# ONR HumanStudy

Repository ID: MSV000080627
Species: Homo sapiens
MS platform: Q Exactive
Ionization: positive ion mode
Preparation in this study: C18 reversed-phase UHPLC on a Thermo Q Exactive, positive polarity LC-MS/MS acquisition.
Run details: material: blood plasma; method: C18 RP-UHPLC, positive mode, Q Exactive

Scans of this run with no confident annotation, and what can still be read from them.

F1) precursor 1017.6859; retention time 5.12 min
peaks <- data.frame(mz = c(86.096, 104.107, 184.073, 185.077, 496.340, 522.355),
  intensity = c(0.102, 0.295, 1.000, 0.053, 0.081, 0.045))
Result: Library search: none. Formula: undetermined. Fragments with one fitting formula: 104.107 C5H14NO+, 86.096 C5H12N+. Possible markers: 104.107 (choline).

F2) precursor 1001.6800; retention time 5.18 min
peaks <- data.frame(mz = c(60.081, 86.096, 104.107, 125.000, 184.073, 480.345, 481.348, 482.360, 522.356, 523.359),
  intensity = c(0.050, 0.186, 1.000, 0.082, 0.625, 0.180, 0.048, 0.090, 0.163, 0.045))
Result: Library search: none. Formula: undetermined. Fragments with one fitting formula: 104.107 C5H14NO+, 86.096 C5H12N+, 60.081 C3H10N+. Possible markers: 104.107 (choline).

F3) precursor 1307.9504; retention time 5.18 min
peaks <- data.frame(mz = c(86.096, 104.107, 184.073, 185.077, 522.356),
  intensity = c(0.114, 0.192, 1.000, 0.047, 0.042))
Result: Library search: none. Formula: undetermined. Fragments with one fitting formula: 104.107 C5H14NO+, 86.096 C5H12N+. Possible markers: 104.107 (choline).

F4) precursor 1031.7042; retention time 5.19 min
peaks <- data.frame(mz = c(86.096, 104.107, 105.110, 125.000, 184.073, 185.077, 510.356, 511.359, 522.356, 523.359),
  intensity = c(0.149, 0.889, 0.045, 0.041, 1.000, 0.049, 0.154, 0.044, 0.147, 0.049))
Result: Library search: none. Formula: undetermined. Fragments with one fitting formula: 104.107 C5H14NO+, 86.096 C5H12N+. Possible markers: 104.107 (choline).

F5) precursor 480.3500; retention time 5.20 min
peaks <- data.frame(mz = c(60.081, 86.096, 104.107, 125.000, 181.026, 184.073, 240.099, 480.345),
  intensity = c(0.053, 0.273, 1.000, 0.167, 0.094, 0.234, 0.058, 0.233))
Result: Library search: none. Formula: undetermined. Fragments with one fitting formula: 104.107 C5H14NO+, 86.096 C5H12N+, 60.081 C3H10N+. Possible markers: 104.107 (choline).

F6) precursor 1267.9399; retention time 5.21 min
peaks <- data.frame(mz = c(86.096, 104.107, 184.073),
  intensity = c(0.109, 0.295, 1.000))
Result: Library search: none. Formula: undetermined. Fragments with one fitting formula: 104.107 C5H14NO+, 86.096 C5H12N+. Possible markers: 104.107 (choline).

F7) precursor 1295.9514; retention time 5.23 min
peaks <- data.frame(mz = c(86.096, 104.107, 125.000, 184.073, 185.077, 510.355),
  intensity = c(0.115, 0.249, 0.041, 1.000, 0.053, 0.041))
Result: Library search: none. Formula: undetermined. Fragments with one fitting formula: 104.107 C5H14NO+, 86.096 C5H12N+. Possible markers: 104.107 (choline).

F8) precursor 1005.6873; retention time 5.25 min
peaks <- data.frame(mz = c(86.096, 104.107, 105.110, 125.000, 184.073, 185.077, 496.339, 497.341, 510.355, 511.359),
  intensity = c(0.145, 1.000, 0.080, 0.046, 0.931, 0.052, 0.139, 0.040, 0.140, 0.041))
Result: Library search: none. Formula: undetermined. Fragments with one fitting formula: 104.107 C5H14NO+, 86.096 C5H12N+. Possible markers: 104.107 (choline).

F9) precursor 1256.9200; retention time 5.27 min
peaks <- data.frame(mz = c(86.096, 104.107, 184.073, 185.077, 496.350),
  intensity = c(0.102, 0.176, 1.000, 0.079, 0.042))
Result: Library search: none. Formula: undetermined. Fragments with one fitting formula: 104.107 C5H14NO+, 86.096 C5H12N+. Possible markers: 104.107 (choline).

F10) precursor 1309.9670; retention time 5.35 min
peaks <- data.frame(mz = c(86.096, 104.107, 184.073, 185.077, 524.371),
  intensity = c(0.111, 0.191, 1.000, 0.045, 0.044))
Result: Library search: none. Formula: undetermined. Fragments with one fitting formula: 104.107 C5H14NO+, 86.096 C5H12N+. Possible markers: 104.107 (choline).

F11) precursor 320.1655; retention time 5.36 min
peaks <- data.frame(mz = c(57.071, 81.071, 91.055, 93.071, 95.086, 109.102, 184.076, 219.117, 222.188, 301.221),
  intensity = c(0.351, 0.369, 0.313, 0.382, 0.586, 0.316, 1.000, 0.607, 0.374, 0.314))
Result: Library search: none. Formula: undetermined. Precursor loses H3PO4 to 222.188. Fragments with one fitting formula: 95.086 C7H11+, 91.055 C7H7+, 81.071 C6H9+, 57.071 C4H9+. Possible markers: 91.055 (benzyl or tropylium).

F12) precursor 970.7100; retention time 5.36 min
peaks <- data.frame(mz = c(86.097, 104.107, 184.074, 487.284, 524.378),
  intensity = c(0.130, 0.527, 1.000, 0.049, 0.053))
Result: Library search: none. Formula: undetermined. Fragments with one fitting formula: 104.107 C5H14NO+, 86.097 C5H12N+. Possible markers: 104.107 (choline).

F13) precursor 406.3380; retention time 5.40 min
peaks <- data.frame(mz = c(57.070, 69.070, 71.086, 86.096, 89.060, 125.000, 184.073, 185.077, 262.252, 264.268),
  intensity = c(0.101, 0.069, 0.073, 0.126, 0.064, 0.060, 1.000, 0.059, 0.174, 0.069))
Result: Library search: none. Formula: undetermined. Fragments with one fitting formula: 89.060 C4H9O2+, 86.096 C5H12N+, 71.086 C5H11+, 69.070 C5H9+, 57.070 C4H9+.

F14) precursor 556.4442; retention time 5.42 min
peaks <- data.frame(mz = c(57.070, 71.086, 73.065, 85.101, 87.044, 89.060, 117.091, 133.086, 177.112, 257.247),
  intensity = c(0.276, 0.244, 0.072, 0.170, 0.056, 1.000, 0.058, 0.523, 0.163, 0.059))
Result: Likely Octaethylene glycol monododecyl ether, CCCCCCCCCCCCOCCOCCOCCOCCOCCOCCOCCOCCO or a close isomer (C28H58O9, [M+NH4]+). Likely class: Organooxygen compounds.
Annotated peaks: m/z 57.070 C4H9+; m/z 71.086 C5H11+; m/z 73.065 C4H9O+; m/z 85.101 C6H13+; m/z 87.044 C4H7O2+; m/z 89.060 C4H9O2+; m/z 117.091 C6H13O2+; m/z 133.086 C6H13O3+; m/z 177.112 C8H17O4+; m/z 257.247 C16H33O2+
Chance of each structure for C28H58O9 [M+NH4]+: Octaethylene glycol monododecyl ether, CCCCCCCCCCCCOCCOCCOCCOCCOCCOCCOCCOCCO (0.73); none of these (0.27)

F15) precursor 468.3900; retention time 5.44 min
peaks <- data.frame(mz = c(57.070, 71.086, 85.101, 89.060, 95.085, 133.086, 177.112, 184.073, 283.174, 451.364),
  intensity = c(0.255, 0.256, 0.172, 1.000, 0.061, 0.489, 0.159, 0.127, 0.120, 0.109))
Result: [M+NH4]+ of C24H50O7; a weak lead is Hexaethylene glycol monododecyl ether, CCCCCCCCCCCCOCCOCCOCCOCCOCCOCCO or something close to it. Likely class: Organooxygen compounds.
Annotated peaks: m/z 57.070 C4H9+; m/z 71.086 C5H11+; m/z 85.101 C6H13+; m/z 95.085 C7H11+; m/z 283.174 C12H27O7+; m/z 451.364 C24H51O7+
Chance of each structure for C24H50O7 [M+NH4]+: Hexaethylene glycol monododecyl ether, CCCCCCCCCCCCOCCOCCOCCOCCOCCOCCO (0.55); none of these (0.45)

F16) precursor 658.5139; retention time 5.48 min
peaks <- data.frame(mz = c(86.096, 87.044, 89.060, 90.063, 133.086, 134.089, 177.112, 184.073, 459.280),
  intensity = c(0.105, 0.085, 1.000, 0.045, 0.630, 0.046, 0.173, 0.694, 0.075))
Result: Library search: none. Formula: undetermined. Fragments with one fitting formula: 133.086 C6H13O3+, 89.060 C4H9O2+, 87.044 C4H7O2+, 86.096 C5H12N+. Possible markers: 133.086 (polyethylene glycol unit), 89.060 (polyethylene glycol unit).

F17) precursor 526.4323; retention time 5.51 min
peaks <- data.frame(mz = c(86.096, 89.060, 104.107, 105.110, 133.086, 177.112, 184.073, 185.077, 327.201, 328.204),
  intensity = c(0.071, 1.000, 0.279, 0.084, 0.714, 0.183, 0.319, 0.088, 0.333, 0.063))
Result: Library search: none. Formula: undetermined. Fragments with one fitting formula: 133.086 C6H13O3+, 104.107 C5H14NO+, 89.060 C4H9O2+, 86.096 C5H12N+. Possible markers: 133.086 (polyethylene glycol unit), 104.107 (choline), 89.060 (polyethylene glycol unit).

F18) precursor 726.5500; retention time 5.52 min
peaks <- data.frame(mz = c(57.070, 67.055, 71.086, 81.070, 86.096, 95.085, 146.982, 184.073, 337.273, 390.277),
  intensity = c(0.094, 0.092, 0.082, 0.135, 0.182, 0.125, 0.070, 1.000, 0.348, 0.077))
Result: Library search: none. Formula: undetermined. Fragments with one fitting formula: 95.085 C7H11+, 86.096 C5H12N+, 81.070 C6H9+, 71.086 C5H11+, 67.055 C5H7+, 57.070 C4H9+.

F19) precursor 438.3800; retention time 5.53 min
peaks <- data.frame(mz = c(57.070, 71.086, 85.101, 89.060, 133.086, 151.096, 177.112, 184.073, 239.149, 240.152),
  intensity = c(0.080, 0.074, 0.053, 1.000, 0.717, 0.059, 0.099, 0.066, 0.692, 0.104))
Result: Likely formula C23H48O6 ([M+NH4]+, ion C23H52NO6+). Likely class: Organooxygen compounds.
Annotated peaks: m/z 57.070 C4H9+; m/z 71.086 C5H11+; m/z 85.101 C6H13+; m/z 151.096 C6H15O4+; m/z 239.149 C10H23O6+
Chance of each structure for C23H48O6 [M+NH4]+: 2-[2-[2-[2-(2-tridecoxyethoxy)ethoxy]ethoxy]ethoxy]ethanol, CCCCCCCCCCCCCOCCOCCOCCOCCOCCO (0.13); CCCCCCCCCCCC(C)OCCOCCOCCOCCOCCO (in silico) (0.08); CCCCCCCC(CCCCC)OCCOCCOCCOCCOCCO (0.03); none of these (0.76)

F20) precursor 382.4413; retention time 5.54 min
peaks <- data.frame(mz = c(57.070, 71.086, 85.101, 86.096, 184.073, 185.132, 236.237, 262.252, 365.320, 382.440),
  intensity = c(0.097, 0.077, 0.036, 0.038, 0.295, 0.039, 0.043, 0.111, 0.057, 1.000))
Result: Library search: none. Formula: undetermined. Fragments with one fitting formula: 86.096 C5H12N+, 85.101 C6H13+, 71.086 C5H11+, 57.070 C4H9+.

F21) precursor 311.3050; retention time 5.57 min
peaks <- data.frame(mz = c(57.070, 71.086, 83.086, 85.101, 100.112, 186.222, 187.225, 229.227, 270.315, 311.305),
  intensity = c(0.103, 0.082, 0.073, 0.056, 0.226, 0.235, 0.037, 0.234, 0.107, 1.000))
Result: Likely 1-cyclohexyl-3-dodecylurea, CCCCCCCCCCCCNC(=O)NC1CCCCC1 or a close isomer (C19H38N2O, [M+H]+). Likely class: Organic carbonic acids and derivatives.
Annotated peaks: m/z 57.070 C4H9+; m/z 71.086 C5H11+; m/z 83.086 C6H11+; m/z 85.101 C6H13+; m/z 100.112 C6H14N+; m/z 186.222 C12H28N+; m/z 229.227 C13H29N2O+; m/z 311.305 C19H39N2O+ (precursor)
Chance of each structure for C19H38N2O [M+H]+: 1-cyclohexyl-3-dodecylurea, CCCCCCCCCCCCNC(=O)NC1CCCCC1 (0.78); none of these (0.22)

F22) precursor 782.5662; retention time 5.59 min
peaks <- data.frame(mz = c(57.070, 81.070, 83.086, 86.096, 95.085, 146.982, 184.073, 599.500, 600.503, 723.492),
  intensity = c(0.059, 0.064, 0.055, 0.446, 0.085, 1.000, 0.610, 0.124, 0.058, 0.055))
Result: Likely formula C42H82NO8P ([M+Na]+, ion C42H82NNaO8P+). Likely class: Glycerophospholipids.
Annotated peaks: m/z 57.070 C4H9+; m/z 81.070 C6H9+; m/z 83.086 C6H11+; m/z 86.096 C5H12N+; m/z 95.085 C7H11+; m/z 146.982 C2H5NaO4P+; m/z 723.492 C39H73NaO8P+

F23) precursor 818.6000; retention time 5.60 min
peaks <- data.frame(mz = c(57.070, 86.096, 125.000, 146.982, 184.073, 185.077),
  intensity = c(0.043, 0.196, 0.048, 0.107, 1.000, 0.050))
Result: Likely formula C48H84NO7P ([M+H]+, ion C48H85NO7P+). Likely class: Glycerophospholipids.
Annotated peaks: m/z 57.070 C4H9+; m/z 86.096 C5H12N+; m/z 125.000 C2H6O4P+; m/z 184.073 C5H15NO4P+

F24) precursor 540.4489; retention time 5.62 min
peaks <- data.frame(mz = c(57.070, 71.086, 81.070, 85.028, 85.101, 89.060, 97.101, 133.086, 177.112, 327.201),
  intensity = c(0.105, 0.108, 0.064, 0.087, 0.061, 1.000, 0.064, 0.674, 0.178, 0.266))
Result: [M+NH4]+ of C28H58O8; a weak lead is CCCCCCCCCCCCCCOCCOCCOCCOCCOCCOCCOCCO or something close to it. Likely class: Organooxygen compounds.
Annotated peaks: m/z 57.070 C4H9+; m/z 71.086 C5H11+; m/z 81.070 C6H9+; m/z 85.028 C4H5O2+; m/z 85.101 C6H13+; m/z 97.101 C7H13+; m/z 327.201 C14H31O8+
Chance of each structure for C28H58O8 [M+NH4]+: CCCCCCCCCCCCCCOCCOCCOCCOCCOCCOCCOCCO (0.57); none of these (0.43)

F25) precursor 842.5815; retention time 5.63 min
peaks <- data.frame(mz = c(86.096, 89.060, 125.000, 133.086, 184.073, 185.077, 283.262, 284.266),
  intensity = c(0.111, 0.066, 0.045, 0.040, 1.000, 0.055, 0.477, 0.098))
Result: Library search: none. Formula: undetermined. Fragments with one fitting formula: 89.060 C4H9O2+, 86.096 C5H12N+.

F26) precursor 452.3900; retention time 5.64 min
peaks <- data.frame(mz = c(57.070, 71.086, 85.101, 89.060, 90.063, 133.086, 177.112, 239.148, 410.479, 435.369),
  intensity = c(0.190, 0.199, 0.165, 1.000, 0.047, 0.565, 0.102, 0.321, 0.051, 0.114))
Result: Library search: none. Formula: undetermined. Fragments with one fitting formula: 89.060 C4H9O2+, 85.101 C6H13+, 71.086 C5H11+, 57.070 C4H9+. Possible markers: 89.060 (polyethylene glycol unit).

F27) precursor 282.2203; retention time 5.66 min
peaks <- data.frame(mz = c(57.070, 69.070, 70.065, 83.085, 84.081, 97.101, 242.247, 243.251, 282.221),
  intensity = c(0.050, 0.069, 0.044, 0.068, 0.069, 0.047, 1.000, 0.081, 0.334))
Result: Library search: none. Formula: undetermined. Fragments with one fitting formula: 84.081 C5H10N+, 83.085 C6H11+, 69.070 C5H9+.

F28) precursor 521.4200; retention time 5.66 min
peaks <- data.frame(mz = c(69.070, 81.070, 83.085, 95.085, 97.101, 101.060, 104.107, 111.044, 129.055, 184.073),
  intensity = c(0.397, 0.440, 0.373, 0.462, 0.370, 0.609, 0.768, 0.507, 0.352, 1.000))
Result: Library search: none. Formula: undetermined. Fragments with one fitting formula: 104.107 C5H14NO+, 97.101 C7H13+, 95.085 C7H11+, 83.085 C6H11+, 81.070 C6H9+, 69.070 C5H9+. Possible markers: 104.107 (choline).

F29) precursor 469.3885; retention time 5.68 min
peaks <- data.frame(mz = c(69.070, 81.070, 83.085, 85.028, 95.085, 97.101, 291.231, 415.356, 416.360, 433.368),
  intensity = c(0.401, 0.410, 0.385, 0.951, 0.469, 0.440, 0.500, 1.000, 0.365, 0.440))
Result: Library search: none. Candidate ion formulas, none certain: C28H53O5+ 0.57. The first would be C28H52O5 as [M+H]+. Under C28H53O5+: fragments: 433.368 C28H49O3+, 415.356 C28H47O2+, 97.101 C7H13+, 95.085 C7H11+, 85.028 C4H5O2+, 83.085 C6H11+, 81.070 C6H9+, 69.070 C5H9+. Precursor loses 2 H2O to 433.368, 3 H2O to 415.356.

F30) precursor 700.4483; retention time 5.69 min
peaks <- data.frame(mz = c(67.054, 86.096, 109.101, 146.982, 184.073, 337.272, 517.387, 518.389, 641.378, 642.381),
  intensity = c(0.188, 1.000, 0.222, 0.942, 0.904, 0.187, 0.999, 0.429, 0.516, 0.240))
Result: Best ion formula, uncertain: C35H68NNaO9P+.
Annotated peaks: m/z 67.054 C5H7+; m/z 86.096 C5H12N+; m/z 109.101 C8H13+; m/z 146.982 C2H5NaO4P+; m/z 641.378 C32H59NaO9P+

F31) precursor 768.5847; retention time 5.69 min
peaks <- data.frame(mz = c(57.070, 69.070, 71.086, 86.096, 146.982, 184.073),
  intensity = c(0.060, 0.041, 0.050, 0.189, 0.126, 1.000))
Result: Best ion formula, uncertain: C44H83NO7P+. Likely class: Glycerophospholipids.
Annotated peaks: m/z 57.070 C4H9+; m/z 69.070 C5H9+; m/z 71.086 C5H11+; m/z 86.096 C5H12N+; m/z 184.073 C5H15NO4P+

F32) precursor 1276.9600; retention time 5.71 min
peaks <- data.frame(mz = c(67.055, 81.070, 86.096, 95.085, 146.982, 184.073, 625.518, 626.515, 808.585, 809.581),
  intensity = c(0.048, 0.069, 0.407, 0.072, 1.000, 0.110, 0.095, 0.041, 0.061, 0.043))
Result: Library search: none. Formula: undetermined. Fragments with one fitting formula: 95.085 C7H11+, 86.096 C5H12N+, 81.070 C6H9+.

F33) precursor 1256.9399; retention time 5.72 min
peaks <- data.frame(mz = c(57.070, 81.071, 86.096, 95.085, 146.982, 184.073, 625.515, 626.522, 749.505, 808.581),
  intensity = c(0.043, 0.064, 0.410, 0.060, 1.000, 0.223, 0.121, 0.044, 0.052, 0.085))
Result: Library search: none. Formula: undetermined. Fragments with one fitting formula: 95.085 C7H11+, 86.096 C5H12N+, 81.071 C6H9+.

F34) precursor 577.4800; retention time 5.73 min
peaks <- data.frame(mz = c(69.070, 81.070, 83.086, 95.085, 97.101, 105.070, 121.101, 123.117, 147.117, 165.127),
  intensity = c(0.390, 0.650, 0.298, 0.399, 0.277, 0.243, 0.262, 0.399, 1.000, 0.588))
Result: A weak lead: FA 36:3;O4, C36H66O6, [M+H-H2O]+. This scan alone may not settle the call.
Annotated peaks: m/z 69.070 C5H9+; m/z 81.070 C6H9+; m/z 83.086 C6H11+; m/z 95.085 C7H11+; m/z 97.101 C7H13+; m/z 105.070 C8H9+; m/z 121.101 C9H13+; m/z 123.117 C9H15+; m/z 147.117 C11H15+; m/z 165.127 C11H17O+
